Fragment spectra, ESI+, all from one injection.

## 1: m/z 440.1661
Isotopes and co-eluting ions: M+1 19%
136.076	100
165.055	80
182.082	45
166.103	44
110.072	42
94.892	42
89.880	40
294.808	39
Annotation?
Tentative composition C19H26N3O9+. Estimated probability 0.57. Elutes at 453 s. CE 50.
Peak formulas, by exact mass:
110.072 C5H8N3+
136.076 C8H10NO+
165.055 C9H9O3+
Ranked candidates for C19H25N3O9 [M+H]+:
Glu-Glu-Tyr, NC(CCC(=O)O)C(=O)NC(CCC(=O)O)C(=O)NC(Cc1ccc(O)cc1)C(=O)O (0.08)
NC(CCC(=O)NC(CCC(=O)O)C(=O)NC(Cc1ccc(O)cc1)C(=O)O)C(=O)O (in silico) (0.06)
not listed (0.86)

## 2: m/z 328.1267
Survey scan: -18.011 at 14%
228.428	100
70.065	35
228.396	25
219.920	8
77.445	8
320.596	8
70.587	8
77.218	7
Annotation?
Ion formula C12H23KN3O5+; adduct and structure open. This ion alone may not settle the call. Some main peaks are unassigned, so the spectrum may be mixed. Elutes at 453 s. CE 50.

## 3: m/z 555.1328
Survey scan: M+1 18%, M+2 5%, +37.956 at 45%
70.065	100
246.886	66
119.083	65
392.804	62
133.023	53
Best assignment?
Tentative composition C20H28KN4O12+. This ion alone may not settle the call. Some main peaks are unassigned, so the spectrum may be mixed. Elutes at 453 s. CE 50.

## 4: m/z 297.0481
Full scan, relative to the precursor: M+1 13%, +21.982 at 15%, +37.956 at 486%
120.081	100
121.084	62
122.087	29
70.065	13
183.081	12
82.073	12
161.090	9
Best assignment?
Ion formula C10H14KN2O6+; adduct and structure open. This ion alone may not settle the call. Elutes at 453 s. CE 50.

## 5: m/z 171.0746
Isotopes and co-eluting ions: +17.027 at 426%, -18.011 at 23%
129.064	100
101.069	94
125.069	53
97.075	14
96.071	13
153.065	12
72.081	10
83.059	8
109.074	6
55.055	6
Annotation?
Neutral losses: H2O to 153.065, C2H2O to 129.064, CH2O2 to 125.069, C2H2O3 to 97.075. Small ions: 72.081 C4H10N+. Elutes at 453 s. CE 50.

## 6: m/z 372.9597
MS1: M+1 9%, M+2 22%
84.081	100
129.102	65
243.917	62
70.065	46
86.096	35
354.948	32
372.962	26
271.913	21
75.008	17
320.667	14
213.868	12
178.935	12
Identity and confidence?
Neutral losses: H2O to 354.948, C5H7NO3 to 243.917. Small ions: 129.102 C6H13N2O+, 86.096 C5H12N+, 84.081 C5H10N+, 70.065 C4H8N+. Possible markers: 86.096 (leucine or isoleucine immonium), 84.081 (lysine or pipecolate immonium), 70.065 (proline immonium). Elutes at 454 s. CE 50.

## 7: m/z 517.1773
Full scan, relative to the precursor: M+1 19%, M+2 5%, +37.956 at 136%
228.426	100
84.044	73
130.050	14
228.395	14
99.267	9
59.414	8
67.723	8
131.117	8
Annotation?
Tentative composition C20H29N4O12+. A better scan would help confirm this. Some main peaks are unassigned, so the spectrum may be mixed. Elutes at 454 s. CE 50.

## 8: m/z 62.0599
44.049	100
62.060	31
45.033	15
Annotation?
[M+H]+ of C2H7NO: Ethanolamine, NCCO. Likely class: Organonitrogen compounds. Estimated probability 0.94. Elutes at 454 s. CE 50.
Peak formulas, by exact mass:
44.049 C2H6N+ (H2O lost)
45.033 C2H5O+ (NH3 lost)
62.060 C2H8NO+ precursor
Ranked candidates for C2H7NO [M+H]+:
Ethanolamine, NCCO (0.94)
not listed (0.06)

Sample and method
Organism or sample type: Escherichia coli
Acquired on: Thermo Orbitrap Exploris 240
Run details: strain: clinical isolate; material: culture supernatant; time: 0 h; treatment: untreated growth control
Title: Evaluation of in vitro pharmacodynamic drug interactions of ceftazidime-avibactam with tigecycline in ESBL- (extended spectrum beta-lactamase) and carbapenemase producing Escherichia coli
